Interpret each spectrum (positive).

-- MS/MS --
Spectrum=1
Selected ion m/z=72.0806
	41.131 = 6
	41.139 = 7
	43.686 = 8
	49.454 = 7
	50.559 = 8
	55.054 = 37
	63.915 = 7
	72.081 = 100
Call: The ion is C4H10N+. A better scan would help confirm this. RT 8.5 min. CE 50.

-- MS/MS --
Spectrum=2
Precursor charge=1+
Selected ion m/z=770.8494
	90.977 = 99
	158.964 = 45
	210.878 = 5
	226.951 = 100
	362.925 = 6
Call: Likely salt cluster ion: C11H7O18F6Na10+. A better scan would help confirm this. Estimated probability 0.88. RT 8.5 min. CE 50.

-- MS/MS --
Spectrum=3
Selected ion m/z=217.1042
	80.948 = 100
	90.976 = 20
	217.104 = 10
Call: Reads as inorganic or metal-containing ion. A better scan would help confirm this. Estimated probability 0.78. The spectrum may be mixed. RT 8.6 min. CE 50.

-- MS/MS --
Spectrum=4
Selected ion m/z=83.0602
	42.034 = 100 C2H4N+ (C2H3N lost)
	83.060 = 23 C4H7N2+ (precursor)
Call: The ion is C4H7N2+. A better scan would help confirm this. Estimated probability 0.98. The spectrum may be mixed. RT 8.6 min. CE 50.

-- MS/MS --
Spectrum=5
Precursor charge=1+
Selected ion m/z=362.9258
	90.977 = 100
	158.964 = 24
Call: Likely salt cluster ion: C5H5O10Na6+. Estimated probability 0.94. RT 8.5 min. CE 50.

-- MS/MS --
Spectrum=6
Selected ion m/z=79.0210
	51.974 = 7
	56.838 = 8
	61.011 = 9 C2H5S+ (H2O lost)
	63.998 = 34
	68.324 = 8
	79.021 = 100 C2H7OS+ (precursor)
Call: Tentatively Dimethyl sulfoxide, C[S+](C)[O-] or a related isomer (C2H6OS, [M+H]+). Estimated probability 0.53. RT 8.6 min. CE 50.
Candidates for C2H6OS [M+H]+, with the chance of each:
- Dimethyl sulfoxide, C[S+](C)[O-]: 48%
- 2-Mercaptoethanol, OCCS: 12%
- 1-sulfanylethanol, CC(O)S: 8%
- other: 32%

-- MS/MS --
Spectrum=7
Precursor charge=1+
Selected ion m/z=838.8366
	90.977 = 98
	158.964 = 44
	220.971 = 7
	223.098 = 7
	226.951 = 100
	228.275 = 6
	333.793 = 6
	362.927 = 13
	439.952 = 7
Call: Likely salt cluster ion: C12H12O24Na13+. A better scan would help confirm this. Estimated probability 0.88. RT 8.5 min. CE 50.

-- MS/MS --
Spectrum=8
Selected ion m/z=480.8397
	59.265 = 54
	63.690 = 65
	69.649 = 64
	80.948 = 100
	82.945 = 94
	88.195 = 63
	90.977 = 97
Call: Reads as inorganic or metal-containing ion. Estimated probability 0.80. RT 8.6 min. CE 50.

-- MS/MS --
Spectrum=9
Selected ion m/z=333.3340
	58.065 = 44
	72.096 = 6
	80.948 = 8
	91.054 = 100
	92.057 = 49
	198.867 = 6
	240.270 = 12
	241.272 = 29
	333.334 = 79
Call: [M]+ of C23H42N; probably Benzyl-dimethyl-tetradecylammonium, CCCCCCCCCCCCCC[N+](C)(C)Cc1ccccc1 or a near isomer. Likely class: Benzene and substituted derivatives. The selected precursor is its M+1 isotope peak. Estimated probability 0.90. RT 8.5 min. CE 50.

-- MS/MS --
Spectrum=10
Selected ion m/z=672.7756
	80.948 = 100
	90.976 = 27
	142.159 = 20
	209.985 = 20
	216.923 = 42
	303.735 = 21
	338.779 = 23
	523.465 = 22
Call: Reads as inorganic or metal-containing ion. Estimated probability 0.80. RT 8.5 min. CE 50.

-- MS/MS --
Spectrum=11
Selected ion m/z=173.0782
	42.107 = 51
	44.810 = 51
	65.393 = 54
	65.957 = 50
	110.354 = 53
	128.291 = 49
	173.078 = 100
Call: The ion is C6H14NaO4+. This ion alone may not settle the call. Much of the strong signal is not assigned to this ion. RT 8.5 min. CE 50.

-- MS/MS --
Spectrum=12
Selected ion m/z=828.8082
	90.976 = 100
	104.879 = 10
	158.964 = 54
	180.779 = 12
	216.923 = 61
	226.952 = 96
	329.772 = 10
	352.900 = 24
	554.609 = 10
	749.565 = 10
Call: Likely salt cluster ion: C11H11O22ClNa13+. Estimated probability 0.81. RT 8.5 min. CE 50.

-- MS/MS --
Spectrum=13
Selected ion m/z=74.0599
	46.065 = 100 C2H8N+ (CO lost)
	56.049 = 7 C3H6N+ (H2O lost)
	74.060 = 13 C3H8NO+ (precursor)
Call: [M+H]+ of C3H7NO; best candidate, uncertain: Dimethylformamide, CN(C)C=O. Estimated probability 0.53. The spectrum may be mixed. RT 8.6 min. CE 50.
Candidates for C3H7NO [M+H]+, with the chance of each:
- Dimethylformamide, CN(C)C=O: 53%
- N-Methylacetamide, CNC(C)=O: 13%
- Aminoacetone, CC(=O)CN: 4%
- Propanamide, CCC(N)=O: 3%
- other: 27%

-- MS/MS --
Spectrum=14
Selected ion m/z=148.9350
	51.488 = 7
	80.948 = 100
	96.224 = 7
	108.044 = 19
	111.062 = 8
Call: Likely salt cluster ion: CHO2ClNa3+. A better scan would help confirm this. Estimated probability 0.95. RT 8.5 min. CE 50.

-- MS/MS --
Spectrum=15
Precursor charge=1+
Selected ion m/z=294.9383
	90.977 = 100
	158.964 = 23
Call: Reads as inorganic or metal-containing ion. Estimated probability 0.65. RT 8.5 min. CE 50.

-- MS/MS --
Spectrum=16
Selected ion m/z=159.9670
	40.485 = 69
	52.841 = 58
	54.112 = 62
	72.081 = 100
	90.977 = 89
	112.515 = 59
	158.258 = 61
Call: Reads as inorganic or metal-containing ion. A better scan would help confirm this. Estimated probability 0.78. RT 8.5 min. CE 50.

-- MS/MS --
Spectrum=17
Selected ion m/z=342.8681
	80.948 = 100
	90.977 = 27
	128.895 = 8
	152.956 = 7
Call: Reads as inorganic or metal-containing ion. Estimated probability 0.65. RT 8.5 min. CE 50.

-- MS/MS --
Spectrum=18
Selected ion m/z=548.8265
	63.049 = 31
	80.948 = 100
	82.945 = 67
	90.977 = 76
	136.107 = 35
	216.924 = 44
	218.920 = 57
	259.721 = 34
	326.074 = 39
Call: Reads as inorganic or metal-containing ion. Estimated probability 0.80. RT 8.6 min. CE 50.

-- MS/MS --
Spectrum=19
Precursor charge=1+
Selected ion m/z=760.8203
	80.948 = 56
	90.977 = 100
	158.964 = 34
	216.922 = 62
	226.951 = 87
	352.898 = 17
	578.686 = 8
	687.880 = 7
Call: Likely salt cluster ion: C10H10O20ClNa12+. Estimated probability 0.89. RT 8.5 min. CE 50.

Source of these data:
Sample origin: Homo sapiens (uninfected)
Instrument: Thermo Orbitrap Exploris 240
Run details: health: uninfected; time: 12 h; treatment: vehicle (DMSO); material: red blood cells; chromatography: HILIC; Atlantis Premier BEH Z-HILIC (100 x 2.1mm, 1.7um)
Dataset: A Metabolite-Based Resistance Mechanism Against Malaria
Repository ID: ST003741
